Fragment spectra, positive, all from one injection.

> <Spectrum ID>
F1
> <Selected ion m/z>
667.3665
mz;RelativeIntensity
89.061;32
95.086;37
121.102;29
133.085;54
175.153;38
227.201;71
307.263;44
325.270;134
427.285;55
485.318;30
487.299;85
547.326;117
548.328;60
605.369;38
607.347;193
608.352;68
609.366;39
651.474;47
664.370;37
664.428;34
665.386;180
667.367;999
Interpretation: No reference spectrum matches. Formula: undetermined. Mass differences fit C2H4O2 to 607.347. Fragments with one fitting formula: 121.102 C9H13+, 95.086 C7H11+. RT = 399 s

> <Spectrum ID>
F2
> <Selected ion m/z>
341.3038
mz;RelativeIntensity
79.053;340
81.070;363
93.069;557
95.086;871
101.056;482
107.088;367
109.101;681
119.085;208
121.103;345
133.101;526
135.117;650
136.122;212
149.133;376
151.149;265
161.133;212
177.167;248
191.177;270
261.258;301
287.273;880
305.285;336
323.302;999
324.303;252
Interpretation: Composition C21H41O3+; not identified further. RT = 399 s

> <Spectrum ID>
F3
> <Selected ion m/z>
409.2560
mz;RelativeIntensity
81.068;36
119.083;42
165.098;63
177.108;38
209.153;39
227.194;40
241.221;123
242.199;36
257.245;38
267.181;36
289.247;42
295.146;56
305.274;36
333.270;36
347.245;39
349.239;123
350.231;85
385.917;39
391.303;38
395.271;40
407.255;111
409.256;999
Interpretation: Ion formula probably C23H37O6+. This scan alone may not settle the call. RT = 399 s

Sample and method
Organism: Homo sapiens
Instrument: maXis
Study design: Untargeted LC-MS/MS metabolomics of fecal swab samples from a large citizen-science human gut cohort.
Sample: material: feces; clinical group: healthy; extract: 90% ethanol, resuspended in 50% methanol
Data set: AmericanGut3K dataset
